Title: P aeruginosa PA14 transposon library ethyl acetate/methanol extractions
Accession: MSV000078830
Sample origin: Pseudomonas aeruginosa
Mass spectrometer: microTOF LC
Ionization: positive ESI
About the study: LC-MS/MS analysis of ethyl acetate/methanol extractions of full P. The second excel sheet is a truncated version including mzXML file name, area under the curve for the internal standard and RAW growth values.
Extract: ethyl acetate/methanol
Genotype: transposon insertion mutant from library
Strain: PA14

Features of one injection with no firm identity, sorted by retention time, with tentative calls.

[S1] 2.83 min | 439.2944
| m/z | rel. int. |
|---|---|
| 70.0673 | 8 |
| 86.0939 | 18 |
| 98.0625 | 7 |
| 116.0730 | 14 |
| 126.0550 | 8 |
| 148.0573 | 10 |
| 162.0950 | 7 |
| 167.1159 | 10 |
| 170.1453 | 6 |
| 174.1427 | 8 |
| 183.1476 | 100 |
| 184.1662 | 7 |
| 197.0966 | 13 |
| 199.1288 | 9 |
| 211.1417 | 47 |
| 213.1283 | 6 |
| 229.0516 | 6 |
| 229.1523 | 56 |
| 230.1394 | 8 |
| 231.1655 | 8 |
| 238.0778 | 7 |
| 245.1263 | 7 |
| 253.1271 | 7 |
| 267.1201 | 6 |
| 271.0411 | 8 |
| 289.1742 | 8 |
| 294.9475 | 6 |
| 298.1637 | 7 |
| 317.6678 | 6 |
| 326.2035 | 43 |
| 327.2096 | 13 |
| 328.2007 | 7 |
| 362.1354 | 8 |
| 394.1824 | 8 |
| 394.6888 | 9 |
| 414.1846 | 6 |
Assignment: Ion C22H39N4O5+, likely [M+H]+ of C22H38N4O5; structure open. Likely class: Polypeptides. This scan alone may not settle the call.

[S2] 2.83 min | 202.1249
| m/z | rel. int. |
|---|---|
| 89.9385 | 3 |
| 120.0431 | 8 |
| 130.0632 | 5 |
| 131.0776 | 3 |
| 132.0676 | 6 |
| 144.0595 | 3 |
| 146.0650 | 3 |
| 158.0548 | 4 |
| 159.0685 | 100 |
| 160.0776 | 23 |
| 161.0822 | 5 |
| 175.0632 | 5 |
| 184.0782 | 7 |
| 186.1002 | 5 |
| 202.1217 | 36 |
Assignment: Neutral losses: C3H6 to 160.0776. Fragments: 130.0632 C9H8N+, 120.0431 C7H6NO+. Ion C13H16NO+, likely [M+H]+ of C13H15NO; structure open.
Chance of each structure for C13H15NO [M+H]+: 0.46 2-butyl-1H-quinolin-4-one, CCCCc1cc(=O)c2ccccc2[nH]1; 0.07 2-(2-methylpropyl)-1H-quinolin-4-one, CC(C)Cc1cc(=O)c2ccccc2[nH]1; 0.47 other

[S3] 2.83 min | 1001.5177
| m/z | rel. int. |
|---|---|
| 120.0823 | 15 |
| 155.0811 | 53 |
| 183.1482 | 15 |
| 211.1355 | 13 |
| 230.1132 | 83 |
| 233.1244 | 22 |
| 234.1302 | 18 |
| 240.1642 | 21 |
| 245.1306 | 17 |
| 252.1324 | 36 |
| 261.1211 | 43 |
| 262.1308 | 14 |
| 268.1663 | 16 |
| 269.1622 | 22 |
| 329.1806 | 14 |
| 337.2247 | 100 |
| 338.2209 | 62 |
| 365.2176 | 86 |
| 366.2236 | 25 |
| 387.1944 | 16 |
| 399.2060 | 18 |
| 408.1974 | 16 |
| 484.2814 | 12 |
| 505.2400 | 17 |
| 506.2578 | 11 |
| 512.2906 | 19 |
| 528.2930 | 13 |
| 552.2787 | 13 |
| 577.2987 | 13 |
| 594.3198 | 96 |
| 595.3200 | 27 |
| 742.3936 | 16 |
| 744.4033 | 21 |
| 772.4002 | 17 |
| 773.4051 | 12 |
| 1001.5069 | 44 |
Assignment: Fragment formulas: 268.1663 C13H22N3O3+, 240.1642 C7H22N5O4+, 183.1482 C10H19N2O+, 155.0811 C7H11N2O2+, 120.0823 C8H10N+. [M+H]+ of C50H68N10O12; a weak lead is CCC(C)C(NC(=O)C1CCCN1C(=O)CNC(=O)C1CCCN1C(=O)C(Cc1ccccc1)NC(=O)C1CCCN1C(=O)C(N)Cc1ccc(O)cc1)C(=O)N1CCCC1C(=O)NC(CC(N)=O)C(=O)O or something close to it. Likely class: Carboxylic acids and derivatives.
Chance of each structure for C50H68N10O12 [M+H]+: 0.38 CCC(C)C(NC(=O)C1CCCN1C(=O)CNC(=O)C1CCCN1C(=O)C(Cc1ccccc1)NC(=O)C1CCCN1C(=O)C(N)Cc1ccc(O)cc1)C(=O)N1CCCC1C(=O)NC(CC(N)=O)C(=O)O; 0.62 other

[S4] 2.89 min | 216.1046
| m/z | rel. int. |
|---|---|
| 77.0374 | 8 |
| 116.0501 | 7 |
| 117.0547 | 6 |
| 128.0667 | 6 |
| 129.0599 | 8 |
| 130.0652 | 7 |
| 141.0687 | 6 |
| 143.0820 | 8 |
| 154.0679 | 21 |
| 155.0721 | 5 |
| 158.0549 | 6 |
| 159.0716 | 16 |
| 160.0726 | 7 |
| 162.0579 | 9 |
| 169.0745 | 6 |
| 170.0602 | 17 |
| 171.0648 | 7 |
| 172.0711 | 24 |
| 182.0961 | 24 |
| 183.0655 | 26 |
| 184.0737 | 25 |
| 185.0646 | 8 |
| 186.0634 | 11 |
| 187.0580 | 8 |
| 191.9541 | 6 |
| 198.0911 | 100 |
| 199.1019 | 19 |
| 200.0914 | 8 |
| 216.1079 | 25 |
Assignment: Neutral losses: C2H6O to 170.0602. Tentative composition C13H14NO2+. This scan alone may not settle the call.

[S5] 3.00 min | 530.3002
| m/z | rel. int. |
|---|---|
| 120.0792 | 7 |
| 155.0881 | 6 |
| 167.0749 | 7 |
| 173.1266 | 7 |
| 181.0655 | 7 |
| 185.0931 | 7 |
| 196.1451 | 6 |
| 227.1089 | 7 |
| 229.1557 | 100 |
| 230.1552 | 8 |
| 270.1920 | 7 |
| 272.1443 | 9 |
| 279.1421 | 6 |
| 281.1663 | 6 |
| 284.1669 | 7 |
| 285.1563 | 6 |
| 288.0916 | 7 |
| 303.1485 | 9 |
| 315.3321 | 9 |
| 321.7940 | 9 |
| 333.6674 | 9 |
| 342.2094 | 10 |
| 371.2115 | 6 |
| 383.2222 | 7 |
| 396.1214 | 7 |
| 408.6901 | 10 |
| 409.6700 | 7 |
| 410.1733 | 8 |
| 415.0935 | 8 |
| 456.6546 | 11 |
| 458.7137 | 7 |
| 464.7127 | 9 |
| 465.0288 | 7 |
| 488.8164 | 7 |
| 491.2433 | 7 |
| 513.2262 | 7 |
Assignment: [M+H]+ of C27H39N5O6; a weak lead is CCC(C)C(NC(=O)C1CCCN1C(=O)CNC(=O)C1CCCN1C(=O)C(N)Cc1ccccc1)C(=O)O or something close to it. Likely class: Polypeptides. This scan alone may not settle the call.
Chance of each structure for C27H39N5O6 [M+H]+: 0.33 CCC(C)C(NC(=O)C1CCCN1C(=O)CNC(=O)C1CCCN1C(=O)C(N)Cc1ccccc1)C(=O)O; 0.07 CC(C)CC(NC(=O)C1CCCN1C(=O)CNC(=O)C1CCCN1C(=O)C(N)Cc1ccccc1)C(=O)O (in silico); 0.03 CCC(C)C(NC(=O)C1CCCN1C(=O)C(Cc1ccccc1)NC(=O)C1CCCN1C(=O)CN)C(=O)O; 0.57 other

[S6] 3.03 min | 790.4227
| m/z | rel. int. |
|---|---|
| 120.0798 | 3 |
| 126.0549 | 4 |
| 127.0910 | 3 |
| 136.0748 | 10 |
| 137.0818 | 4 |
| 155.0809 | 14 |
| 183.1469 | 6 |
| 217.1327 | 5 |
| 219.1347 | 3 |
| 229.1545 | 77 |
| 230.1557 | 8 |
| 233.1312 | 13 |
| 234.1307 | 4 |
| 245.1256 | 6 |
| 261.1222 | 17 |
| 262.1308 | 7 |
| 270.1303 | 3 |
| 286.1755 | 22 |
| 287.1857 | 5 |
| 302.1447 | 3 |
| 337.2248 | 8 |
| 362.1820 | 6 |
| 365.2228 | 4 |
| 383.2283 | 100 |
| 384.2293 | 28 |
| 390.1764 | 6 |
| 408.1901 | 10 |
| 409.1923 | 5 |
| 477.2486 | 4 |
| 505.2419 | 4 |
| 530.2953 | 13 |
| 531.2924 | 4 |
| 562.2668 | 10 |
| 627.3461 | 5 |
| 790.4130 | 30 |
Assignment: Ion C41H56N7O9+, likely [M+H]+ of C41H55N7O9; structure open. This scan alone may not settle the call.
Chance of each structure for C41H55N7O9 [M+H]+: 0.48 CCC(C)C(NC(=O)C1CCCN1C(=O)CNC(=O)C1CCCN1C(=O)C(Cc1ccccc1)NC(=O)C1CCCN1C(=O)C(N)Cc1ccc(O)cc1)C(=O)O; 0.52 other

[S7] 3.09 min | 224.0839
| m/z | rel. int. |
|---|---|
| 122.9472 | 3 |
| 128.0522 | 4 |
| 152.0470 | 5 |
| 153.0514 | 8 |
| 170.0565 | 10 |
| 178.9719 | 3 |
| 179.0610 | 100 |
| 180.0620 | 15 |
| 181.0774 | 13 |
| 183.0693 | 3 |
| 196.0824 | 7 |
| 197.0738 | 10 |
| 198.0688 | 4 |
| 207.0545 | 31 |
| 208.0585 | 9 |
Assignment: Neutral losses: HNCO to 181.0774, CH3NO to 179.0610. [M+H]+ of C13H9N3O, probably phenazine-1-carboxamide, NC(=O)c1cccc2nc3ccccc3nc12. This scan alone may not settle the call.
Chance of each structure for C13H9N3O [M+H]+: 0.75 phenazine-1-carboxamide, NC(=O)c1cccc2nc3ccccc3nc12; 0.25 other

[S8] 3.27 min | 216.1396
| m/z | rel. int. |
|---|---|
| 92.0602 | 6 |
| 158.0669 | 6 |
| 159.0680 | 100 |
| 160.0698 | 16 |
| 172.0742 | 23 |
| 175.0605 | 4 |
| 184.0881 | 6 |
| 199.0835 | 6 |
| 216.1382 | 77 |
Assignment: [M+H]+ of C14H17NO; best candidate, uncertain: Pseudane V, CCCCCc1cc(=O)c2ccccc2[nH]1. Likely class: Quinolines and derivatives.
Chance of each structure for C14H17NO [M+H]+: 0.53 Pseudane V, CCCCCc1cc(=O)c2ccccc2[nH]1; 0.10 2-isopentylquinoline-4-one, CC(C)CCc1cc(=O)c2ccccc2[nH]1; 0.37 other

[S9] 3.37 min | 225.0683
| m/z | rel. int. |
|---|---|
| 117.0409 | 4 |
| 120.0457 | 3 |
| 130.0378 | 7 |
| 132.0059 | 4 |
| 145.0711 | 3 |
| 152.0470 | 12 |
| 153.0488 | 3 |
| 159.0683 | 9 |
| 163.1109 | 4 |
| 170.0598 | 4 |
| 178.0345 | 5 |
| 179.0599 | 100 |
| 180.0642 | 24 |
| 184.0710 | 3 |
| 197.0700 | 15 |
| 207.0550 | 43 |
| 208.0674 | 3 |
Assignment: Best structure, with high confidence: phenazine-1-carboxylic acid, O=C(O)c1cccc2nc3ccccc3nc12 (C13H8N2O2, [M+H]+). Likely class: Diazanaphthalenes. This scan alone may not settle the call.
Chance of each structure for C13H8N2O2 [M+H]+: 0.93 phenazine-1-carboxylic acid, O=C(O)c1cccc2nc3ccccc3nc12; 0.07 other

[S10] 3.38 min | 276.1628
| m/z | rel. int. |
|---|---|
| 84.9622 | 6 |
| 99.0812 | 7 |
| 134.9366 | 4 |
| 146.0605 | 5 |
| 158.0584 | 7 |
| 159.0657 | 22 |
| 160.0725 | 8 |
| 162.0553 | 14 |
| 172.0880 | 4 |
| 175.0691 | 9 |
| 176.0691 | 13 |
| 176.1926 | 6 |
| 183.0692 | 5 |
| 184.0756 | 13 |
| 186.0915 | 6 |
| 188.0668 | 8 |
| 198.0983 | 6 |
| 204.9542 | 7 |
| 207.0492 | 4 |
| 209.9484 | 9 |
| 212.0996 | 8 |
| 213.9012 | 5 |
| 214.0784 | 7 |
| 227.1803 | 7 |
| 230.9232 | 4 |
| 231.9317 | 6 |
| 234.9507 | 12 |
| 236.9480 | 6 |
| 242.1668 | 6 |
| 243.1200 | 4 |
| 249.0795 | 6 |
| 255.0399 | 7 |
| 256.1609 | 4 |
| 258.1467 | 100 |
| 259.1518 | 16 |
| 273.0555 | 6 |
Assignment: Tentative composition C16H22NO3+. This scan alone may not settle the call.

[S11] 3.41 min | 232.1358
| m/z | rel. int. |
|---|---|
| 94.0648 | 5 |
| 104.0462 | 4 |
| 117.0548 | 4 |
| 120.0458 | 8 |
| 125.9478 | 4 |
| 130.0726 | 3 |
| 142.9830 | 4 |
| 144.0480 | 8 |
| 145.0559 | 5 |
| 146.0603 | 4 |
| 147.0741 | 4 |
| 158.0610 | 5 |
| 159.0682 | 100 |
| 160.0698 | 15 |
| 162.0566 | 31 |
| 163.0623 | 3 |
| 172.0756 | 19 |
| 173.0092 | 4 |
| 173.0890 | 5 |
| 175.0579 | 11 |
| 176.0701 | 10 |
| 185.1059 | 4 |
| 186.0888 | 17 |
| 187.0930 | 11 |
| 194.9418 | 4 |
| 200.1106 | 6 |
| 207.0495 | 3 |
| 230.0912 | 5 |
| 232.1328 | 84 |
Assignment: Fragments: 176.0701 C10H10NO2+, 172.0756 C11H10NO+, 162.0566 C9H8NO2+, 120.0458 C7H6NO+. Ion C14H18NO2+, likely [M+H]+ of C14H17NO2; structure open. Likely class: Quinolines and derivatives.

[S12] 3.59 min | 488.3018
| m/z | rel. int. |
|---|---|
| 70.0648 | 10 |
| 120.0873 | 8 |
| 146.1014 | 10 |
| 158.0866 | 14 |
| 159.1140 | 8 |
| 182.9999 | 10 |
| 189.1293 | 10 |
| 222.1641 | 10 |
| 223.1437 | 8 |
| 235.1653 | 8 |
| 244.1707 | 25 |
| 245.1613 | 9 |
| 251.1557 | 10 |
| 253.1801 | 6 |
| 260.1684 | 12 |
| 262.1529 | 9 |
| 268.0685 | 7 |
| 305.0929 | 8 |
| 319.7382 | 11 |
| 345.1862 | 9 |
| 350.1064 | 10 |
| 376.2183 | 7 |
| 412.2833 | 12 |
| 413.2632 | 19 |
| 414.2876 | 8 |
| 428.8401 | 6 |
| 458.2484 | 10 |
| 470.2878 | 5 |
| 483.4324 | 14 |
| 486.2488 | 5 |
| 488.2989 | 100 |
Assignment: Neutral losses: H2O to 470.2878. Tentative composition C26H43NNaO6+. This ion alone may not settle the call.

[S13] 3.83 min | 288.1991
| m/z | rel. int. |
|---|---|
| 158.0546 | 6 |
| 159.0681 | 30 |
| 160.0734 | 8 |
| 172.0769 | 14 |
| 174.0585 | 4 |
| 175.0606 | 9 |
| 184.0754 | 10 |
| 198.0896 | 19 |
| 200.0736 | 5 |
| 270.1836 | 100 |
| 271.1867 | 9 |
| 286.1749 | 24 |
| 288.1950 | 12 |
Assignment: Tentative composition C18H26NO2+. This scan alone may not settle the call.

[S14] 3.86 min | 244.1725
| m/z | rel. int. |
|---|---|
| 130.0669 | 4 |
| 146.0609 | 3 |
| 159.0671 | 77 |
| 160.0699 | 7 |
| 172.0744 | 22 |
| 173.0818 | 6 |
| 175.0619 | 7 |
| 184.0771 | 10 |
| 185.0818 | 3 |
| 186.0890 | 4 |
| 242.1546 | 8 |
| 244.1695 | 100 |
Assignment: [M+H]+ of C16H21NO, probably HHQ, CCCCCCCc1cc(=O)c2ccccc2[nH]1. Likely class: Quinolines and derivatives. This scan alone may not settle the call.
Chance of each structure for C16H21NO [M+H]+: 0.85 HHQ, CCCCCCCc1cc(=O)c2ccccc2[nH]1; 0.15 other

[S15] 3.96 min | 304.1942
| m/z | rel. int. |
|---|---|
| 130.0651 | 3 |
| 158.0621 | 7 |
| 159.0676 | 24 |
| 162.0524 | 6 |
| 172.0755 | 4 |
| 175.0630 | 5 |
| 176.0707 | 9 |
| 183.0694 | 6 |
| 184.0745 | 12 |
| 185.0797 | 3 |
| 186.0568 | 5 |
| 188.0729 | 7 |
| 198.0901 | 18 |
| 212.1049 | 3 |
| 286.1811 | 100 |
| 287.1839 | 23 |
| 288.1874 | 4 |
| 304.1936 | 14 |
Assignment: Neutral losses: H2O to 286.1811. Peaks explained: 286.1811 C18H24NO2+, 176.0707 C10H10NO2+. Tentative composition C18H26NO3+.

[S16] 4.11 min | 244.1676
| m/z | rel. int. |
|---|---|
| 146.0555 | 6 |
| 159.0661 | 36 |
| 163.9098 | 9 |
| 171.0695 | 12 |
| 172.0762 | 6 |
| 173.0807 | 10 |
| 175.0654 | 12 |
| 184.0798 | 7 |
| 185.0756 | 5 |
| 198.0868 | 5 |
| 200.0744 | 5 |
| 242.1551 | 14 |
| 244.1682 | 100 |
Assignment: Ion C16H22NO+, likely [M+H]+ of C16H21NO; structure open.
